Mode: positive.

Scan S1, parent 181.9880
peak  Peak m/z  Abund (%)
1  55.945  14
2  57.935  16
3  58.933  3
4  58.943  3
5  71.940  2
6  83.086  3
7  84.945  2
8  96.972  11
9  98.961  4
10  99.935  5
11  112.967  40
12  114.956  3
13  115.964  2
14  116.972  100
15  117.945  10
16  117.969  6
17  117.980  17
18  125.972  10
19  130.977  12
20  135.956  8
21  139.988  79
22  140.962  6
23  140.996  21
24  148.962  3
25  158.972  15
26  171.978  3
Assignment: Reads as inorganic or metal-containing ion. Estimated probability 0.80. RT 6.9 min.

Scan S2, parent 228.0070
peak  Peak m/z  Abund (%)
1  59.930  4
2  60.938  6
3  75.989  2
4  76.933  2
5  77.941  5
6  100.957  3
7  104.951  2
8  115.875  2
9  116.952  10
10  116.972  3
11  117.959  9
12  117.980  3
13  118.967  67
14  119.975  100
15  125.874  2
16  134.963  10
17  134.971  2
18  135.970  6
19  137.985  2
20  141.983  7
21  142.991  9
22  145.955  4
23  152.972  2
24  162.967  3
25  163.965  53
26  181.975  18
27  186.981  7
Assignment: Reads as inorganic or metal-containing ion. Estimated probability 0.80. RT 7.2 min.

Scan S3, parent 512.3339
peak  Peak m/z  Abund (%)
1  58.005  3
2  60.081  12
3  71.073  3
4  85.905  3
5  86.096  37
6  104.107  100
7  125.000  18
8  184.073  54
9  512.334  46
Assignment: Tentatively the lipid LPC 16:0;O (C24H50NO8P, [M+H]+). Estimated probability 0.98. RT 7.1 min.
Fragment ions: 60.081: C3H10N+; 86.096: C5H12N+; 104.107: C5H14NO+; 125.000: C2H6O4P+; 184.073: C5H15NO4P+; 512.334: precursor

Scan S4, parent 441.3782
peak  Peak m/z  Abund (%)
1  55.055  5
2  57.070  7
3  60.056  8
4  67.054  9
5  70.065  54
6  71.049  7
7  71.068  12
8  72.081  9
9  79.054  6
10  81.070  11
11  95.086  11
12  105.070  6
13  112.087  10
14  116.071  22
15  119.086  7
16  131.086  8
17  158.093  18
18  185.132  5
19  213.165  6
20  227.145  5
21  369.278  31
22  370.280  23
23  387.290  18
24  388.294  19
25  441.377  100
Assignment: Likely formula C24H48N4O3 ([M+H]+, ion C24H49N4O3+). A better scan would help confirm this. Estimated probability 0.80. RT 6.9 min.
Fragment ions: 55.055: C4H7+; 57.070: C4H9+; 67.054: C5H7+; 70.065: C4H8N+; 71.049: C4H7O+; 72.081: C4H10N+; 79.054: C6H7+; 81.070: C6H9+; 95.086: C7H11+; 105.070: C8H9+; 112.087: C5H10N3+; 116.071: C5H10NO2+; 119.086: C9H11+; 131.086: C10H11+; 158.093: C6H12N3O2+; 185.132: C14H17+; 441.377: precursor
Candidates for C24H48N4O3 [M+H]+, with the chance of each: CCCCCCCCCCCCCCCC(=O)NC(CCCN=C(N)N(C)C)C(=O)O (in silico), p=0.14; other, p=0.86

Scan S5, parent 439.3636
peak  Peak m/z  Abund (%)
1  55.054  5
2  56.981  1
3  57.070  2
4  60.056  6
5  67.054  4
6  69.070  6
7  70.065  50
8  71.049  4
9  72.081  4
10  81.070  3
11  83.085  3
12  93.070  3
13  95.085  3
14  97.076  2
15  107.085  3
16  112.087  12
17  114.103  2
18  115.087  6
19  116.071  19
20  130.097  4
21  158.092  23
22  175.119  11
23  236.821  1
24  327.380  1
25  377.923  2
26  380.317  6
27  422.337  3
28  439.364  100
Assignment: Tentatively the lipid FA 18:1 amide of arginine (C24H46N4O3, [M+H]+). Estimated probability 0.52. RT 7.0 min.
Fragment ions: 55.054: C4H7+; 67.054: C5H7+; 69.070: C5H9+; 70.065: C4H8N+; 71.049: C4H7O+; 72.081: C4H10N+; 81.070: C6H9+; 83.085: C6H11+; 93.070: C7H9+; 95.085: C7H11+; 97.076: C5H9N2+; 107.085: C8H11+; 112.087: C5H10N3+; 114.103: C5H12N3+; 115.087: C5H11N2O+; 116.071: C5H10NO2+; 130.097: C5H12N3O+; 158.092: C6H12N3O2+; 175.119: C6H15N4O2+; 422.337: C24H44N3O3+ (loss of NH3); 439.364: precursor

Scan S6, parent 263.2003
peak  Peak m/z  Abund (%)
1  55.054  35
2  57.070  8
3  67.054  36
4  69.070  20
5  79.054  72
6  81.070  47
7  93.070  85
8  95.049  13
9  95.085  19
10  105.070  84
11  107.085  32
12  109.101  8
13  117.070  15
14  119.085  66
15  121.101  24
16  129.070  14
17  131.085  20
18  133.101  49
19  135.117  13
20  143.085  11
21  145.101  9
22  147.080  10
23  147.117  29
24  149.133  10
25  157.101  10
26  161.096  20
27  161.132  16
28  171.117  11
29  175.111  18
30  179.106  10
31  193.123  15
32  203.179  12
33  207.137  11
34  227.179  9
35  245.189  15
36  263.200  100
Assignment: Tentatively the lipid FA 17:3;O (C17H28O3, [M+H-H2O]+). Estimated probability 0.69. RT 6.8 min.
Fragment ions: 55.054: C4H7+; 57.070: C4H9+; 67.054: C5H7+; 69.070: C5H9+; 79.054: C6H7+; 81.070: C6H9+; 93.070: C7H9+; 95.049: C6H7O+; 95.085: C7H11+; 105.070: C8H9+; 107.085: C8H11+; 109.101: C8H13+; 117.070: C9H9+; 119.085: C9H11+; 121.101: C9H13+; 129.070: C10H9+; 131.085: C10H11+; 133.101: C10H13+; 135.117: C10H15+; 143.085: C11H11+; 145.101: C11H13+; 147.080: C10H11O+; 147.117: C11H15+; 149.133: C11H17+; 161.096: C11H13O+; 161.132: C12H17+; 175.111: C12H15O+ (loss of C5H12O); 179.106: C11H15O2+ (loss of C6H12); 193.123: C12H17O2+ (loss of C5H10); 203.179: C15H23+ (loss of C2H4O2); 207.137: C13H19O2+ (loss of C4H8); 227.179: C17H23+ (loss of 2 H2O); 245.189: C17H25O+ (loss of H2O); 263.200: precursor

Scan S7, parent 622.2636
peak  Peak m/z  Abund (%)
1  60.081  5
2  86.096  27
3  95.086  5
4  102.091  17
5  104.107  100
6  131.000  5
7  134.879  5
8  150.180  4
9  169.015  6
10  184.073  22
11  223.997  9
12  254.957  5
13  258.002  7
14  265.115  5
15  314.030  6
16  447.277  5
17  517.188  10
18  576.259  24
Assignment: Mass differences fit CH2O2 to 576.259. Small ions: 104.107 C5H14NO+, 102.091 C5H12NO+, 86.096 C5H12N+, 60.081 C3H10N+. Commonly read as 104.107 (choline), though other structures fit. RT 7.2 min.

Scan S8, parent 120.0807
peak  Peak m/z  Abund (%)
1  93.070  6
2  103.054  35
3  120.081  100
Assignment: Composition C8H10N+; not identified further. A better scan would help confirm this. Estimated probability 0.98. RT 7.2 min.
Fragment ions: 93.070: C7H9+ (loss of HCN); 103.054: C8H7+ (loss of NH3); 120.081: precursor

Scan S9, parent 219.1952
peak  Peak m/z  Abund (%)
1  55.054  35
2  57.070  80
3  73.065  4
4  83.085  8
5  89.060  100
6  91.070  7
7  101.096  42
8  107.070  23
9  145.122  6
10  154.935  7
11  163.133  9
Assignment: Likely 1-[2-(2-butoxyethoxy)ethoxy]butane, CCCCOCCOCCOCCCC (C12H26O3, [M+H]+). Estimated probability 0.72. RT 7.1 min.
Fragment ions: 55.054: C4H7+; 57.070: C4H9+ (piece *CCCC); 83.085: C6H11+; 101.096: C6H13O+ (piece *CCOCCCC); 107.070: C4H11O3+; 145.122: C8H17O2+ (piece *CCOCCOCCCC); 163.133: C8H19O3+ (piece *OCCOCCOCCCC)
Candidates for C12H26O3 [M+H]+, with the chance of each: 1-[2-(2-butoxyethoxy)ethoxy]butane, CCCCOCCOCCOCCCC, p=0.72; other, p=0.28

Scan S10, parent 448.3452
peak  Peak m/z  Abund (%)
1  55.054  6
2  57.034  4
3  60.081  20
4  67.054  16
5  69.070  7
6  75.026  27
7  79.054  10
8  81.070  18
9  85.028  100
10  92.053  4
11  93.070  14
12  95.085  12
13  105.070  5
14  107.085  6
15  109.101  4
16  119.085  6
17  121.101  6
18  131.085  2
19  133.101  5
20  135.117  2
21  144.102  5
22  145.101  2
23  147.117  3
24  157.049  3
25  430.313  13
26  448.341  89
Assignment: Ranked ion formulas (unconfirmed): C24H50NO4S+, score 0.52. If C24H50NO4S+: fragment formulas: 144.102 C7H14NO2+, 133.101 C10H13+, 121.101 C9H13+, 119.085 C9H11+, 107.085 C8H11+, 105.070 C8H9+, 95.085 C7H11+, 93.070 C7H9+, 92.053 C3H10NS+, 85.028 C4H5O2+, 81.070 C6H9+, 79.054 C6H7+, 75.026 C3H7S+, 69.070 C5H9+, 67.054 C5H7+, 60.081 C3H10N+, 57.034 C3H5O+, 55.054 C4H7+. RT 7.0 min.

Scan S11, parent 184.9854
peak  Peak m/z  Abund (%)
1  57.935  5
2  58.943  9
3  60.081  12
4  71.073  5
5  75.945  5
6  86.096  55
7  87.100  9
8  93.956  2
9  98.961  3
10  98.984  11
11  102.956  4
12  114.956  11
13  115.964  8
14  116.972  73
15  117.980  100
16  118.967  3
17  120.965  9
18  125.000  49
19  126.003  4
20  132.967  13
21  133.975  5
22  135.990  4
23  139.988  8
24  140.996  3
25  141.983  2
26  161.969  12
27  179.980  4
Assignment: Reads as inorganic or metal-containing ion. Estimated probability 0.80. RT 7.2 min.

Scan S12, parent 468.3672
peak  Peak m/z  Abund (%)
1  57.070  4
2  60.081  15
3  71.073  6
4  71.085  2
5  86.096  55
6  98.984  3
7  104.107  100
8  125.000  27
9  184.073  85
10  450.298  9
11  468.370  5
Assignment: Small ions: 104.107 C5H14NO+, 86.096 C5H12N+, 60.081 C3H10N+. Commonly read as 104.107 (choline), though other structures fit. RT 6.9 min.

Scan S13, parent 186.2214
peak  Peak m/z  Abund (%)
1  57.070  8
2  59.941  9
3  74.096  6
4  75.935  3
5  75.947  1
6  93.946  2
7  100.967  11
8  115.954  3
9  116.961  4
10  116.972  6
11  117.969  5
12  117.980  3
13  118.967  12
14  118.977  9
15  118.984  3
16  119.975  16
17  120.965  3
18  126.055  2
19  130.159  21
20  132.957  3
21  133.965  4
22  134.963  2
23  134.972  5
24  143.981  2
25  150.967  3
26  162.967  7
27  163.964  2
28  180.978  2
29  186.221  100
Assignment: Composition C12H28N+; not identified further. RT 7.0 min.

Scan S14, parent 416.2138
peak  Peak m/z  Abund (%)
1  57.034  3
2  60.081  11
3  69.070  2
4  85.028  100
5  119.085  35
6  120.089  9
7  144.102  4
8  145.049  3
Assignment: Tentative composition C24H31O6+. The selected precursor is its M+1 isotope peak. Estimated probability 0.75. RT 6.7 min.

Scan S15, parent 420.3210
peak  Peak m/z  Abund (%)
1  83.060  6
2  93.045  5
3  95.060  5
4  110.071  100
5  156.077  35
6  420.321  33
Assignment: Tentatively the lipid FA 18:1 amide of histidine (C24H41N3O3, [M+H]+). Estimated probability 0.55. RT 6.9 min.
Fragment ions: 83.060: C4H7N2+; 93.045: C5H5N2+; 95.060: C5H7N2+; 110.071: C5H8N3+; 156.077: C6H10N3O2+; 420.321: precursor

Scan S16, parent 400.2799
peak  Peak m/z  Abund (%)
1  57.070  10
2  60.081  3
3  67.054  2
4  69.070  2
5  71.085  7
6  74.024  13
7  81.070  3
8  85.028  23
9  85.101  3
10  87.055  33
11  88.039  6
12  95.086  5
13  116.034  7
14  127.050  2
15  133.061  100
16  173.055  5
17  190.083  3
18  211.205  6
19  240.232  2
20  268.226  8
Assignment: [M+H]+ of C20H37N3O5; a weak lead is CCCCCCCCCCCCCC(=O)NCC(=O)NC(CC(N)=O)C(=O)O or something close to it. Estimated probability 0.69. RT 7.1 min.
Fragment ions: 57.070: C4H9+; 71.085: C5H11+; 74.024: C2H4NO2+; 85.028: C4H5O2+; 87.055: C3H7N2O+; 88.039: C3H6NO2+; 95.086: C7H11+; 116.034: C4H6NO3+; 133.061: C4H9N2O3+; 173.055: C6H9N2O4+; 211.205: C14H27O+; 268.226: C16H30NO2+
Candidates for C20H37N3O5 [M+H]+, with the chance of each: CCCCCCCCCCCCCC(=O)NCC(=O)NC(CC(N)=O)C(=O)O, p=0.69; other, p=0.31

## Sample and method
Species: Mus musculus
Mass spectrometer: Q Exactive
Extract: 70% methanol
Material: ileum
Title: BAAT knockout mouse metabolome
Repository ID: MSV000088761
